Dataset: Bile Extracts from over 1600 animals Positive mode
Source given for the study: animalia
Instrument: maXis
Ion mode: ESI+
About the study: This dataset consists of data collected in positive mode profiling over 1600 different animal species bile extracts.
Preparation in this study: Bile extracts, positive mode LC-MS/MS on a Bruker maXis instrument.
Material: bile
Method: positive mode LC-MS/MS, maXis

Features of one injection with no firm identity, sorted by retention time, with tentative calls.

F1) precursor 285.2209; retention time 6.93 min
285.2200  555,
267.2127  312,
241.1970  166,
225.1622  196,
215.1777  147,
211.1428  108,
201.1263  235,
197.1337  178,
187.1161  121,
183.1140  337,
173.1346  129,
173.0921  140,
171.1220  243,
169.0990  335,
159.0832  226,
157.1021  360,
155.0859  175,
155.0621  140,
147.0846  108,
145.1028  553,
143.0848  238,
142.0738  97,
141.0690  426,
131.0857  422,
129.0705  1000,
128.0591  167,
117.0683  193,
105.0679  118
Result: Best ion formula, uncertain: C20H29O+. This ion alone may not settle the call.

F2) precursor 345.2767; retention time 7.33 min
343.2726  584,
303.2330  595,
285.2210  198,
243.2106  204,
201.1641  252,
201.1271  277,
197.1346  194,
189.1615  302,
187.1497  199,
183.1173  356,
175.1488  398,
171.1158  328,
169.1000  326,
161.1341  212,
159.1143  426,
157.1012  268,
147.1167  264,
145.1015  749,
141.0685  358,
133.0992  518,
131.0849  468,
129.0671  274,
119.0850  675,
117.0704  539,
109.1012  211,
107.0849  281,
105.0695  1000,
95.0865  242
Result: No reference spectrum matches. Candidate ion formulas, none certain: C23H37O2+ 0.63. If C23H37O2+: peaks explained: 285.2210 C20H29O+, 243.2106 C18H27+, 201.1641 C15H21+, 201.1271 C14H17O+, 183.1173 C14H15+, 171.1158 C13H15+, 169.1000 C13H13+, 157.1012 C12H13+, 147.1167 C11H15+, 145.1015 C11H13+, 141.0685 C11H9+, 131.0849 C10H11+, 119.0850 C9H11+, 117.0704 C9H9+, 109.1012 C8H13+, 107.0849 C8H11+, 105.0695 C8H9+.

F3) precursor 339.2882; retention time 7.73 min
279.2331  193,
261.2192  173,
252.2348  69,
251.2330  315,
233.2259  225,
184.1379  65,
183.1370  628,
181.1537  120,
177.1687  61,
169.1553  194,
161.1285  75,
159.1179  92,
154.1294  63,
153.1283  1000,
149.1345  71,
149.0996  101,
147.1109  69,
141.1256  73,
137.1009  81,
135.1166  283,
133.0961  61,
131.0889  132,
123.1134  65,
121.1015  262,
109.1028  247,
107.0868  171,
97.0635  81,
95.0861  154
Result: Best ion formula, uncertain: C21H39O3+. A better scan would help confirm this.

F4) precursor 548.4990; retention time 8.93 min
546.5417  39,
545.5272  55,
268.2637  114 = C17H34NO+,
251.2522  160,
250.2519  1000 = C17H32N+,
238.2486  96
Result: Tentatively the lipid Cer 35:3;O2 (C35H65NO3, [M+H]+). Estimated probability 0.53.

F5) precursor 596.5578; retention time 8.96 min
580.5530  76,
579.5534  276,
579.4623  78,
578.5386  517,
578.4501  69,
561.5480  313,
560.5349  519 = C37H70NO2+,
550.5321  93,
549.5443  383,
549.4970  89,
548.5397  1000 = C36H70NO2+,
548.4572  114,
532.5421  105 = C36H70NO+,
532.4666  117,
519.5519  66,
518.5310  167,
502.5133  69,
501.5056  129,
500.5164  79 = C35H66N+,
488.5178  182 = C34H66N+,
318.2815  76,
296.2975  66,
278.2817  86 = C19H36N+,
278.2441  83,
265.2479  71,
264.2710  105,
262.2549  66,
254.2729  138
Result: Ion C37H74NO4+, likely [M+H]+ of C37H73NO4; structure open. Estimated probability 0.74.

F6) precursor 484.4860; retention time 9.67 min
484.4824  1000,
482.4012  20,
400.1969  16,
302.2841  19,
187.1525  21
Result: Best ion formula, uncertain: C34H62N+.

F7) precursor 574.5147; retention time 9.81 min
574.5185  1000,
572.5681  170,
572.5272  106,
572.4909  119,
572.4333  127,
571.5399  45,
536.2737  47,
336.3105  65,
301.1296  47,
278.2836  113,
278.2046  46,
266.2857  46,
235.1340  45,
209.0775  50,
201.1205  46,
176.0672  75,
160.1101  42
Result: Best ion formula, uncertain: C35H69NNaO3+. This ion alone may not settle the call.

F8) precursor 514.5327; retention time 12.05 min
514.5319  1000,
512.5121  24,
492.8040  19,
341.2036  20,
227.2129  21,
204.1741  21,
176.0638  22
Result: Best ion formula, uncertain: C36H68N+.

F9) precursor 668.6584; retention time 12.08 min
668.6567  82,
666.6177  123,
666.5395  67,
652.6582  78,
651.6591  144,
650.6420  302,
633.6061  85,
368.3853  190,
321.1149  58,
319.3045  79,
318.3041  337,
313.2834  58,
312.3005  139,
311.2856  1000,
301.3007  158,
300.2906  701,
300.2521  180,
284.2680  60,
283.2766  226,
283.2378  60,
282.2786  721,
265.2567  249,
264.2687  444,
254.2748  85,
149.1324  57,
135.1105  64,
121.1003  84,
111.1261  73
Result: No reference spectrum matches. No confident formula. Low-mass fragments fit 149.1324 C11H17+, 121.1003 C9H13+.

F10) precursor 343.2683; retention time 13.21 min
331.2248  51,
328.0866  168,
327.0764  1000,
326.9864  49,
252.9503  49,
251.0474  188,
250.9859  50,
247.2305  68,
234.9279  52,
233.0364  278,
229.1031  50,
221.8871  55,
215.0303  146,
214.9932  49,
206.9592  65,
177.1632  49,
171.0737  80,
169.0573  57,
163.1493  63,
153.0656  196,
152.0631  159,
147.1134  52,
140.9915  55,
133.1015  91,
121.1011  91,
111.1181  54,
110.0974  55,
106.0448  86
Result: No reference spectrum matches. No confident formula. Low-mass fragments fit 133.1015 C10H13+, 121.1011 C9H13+.
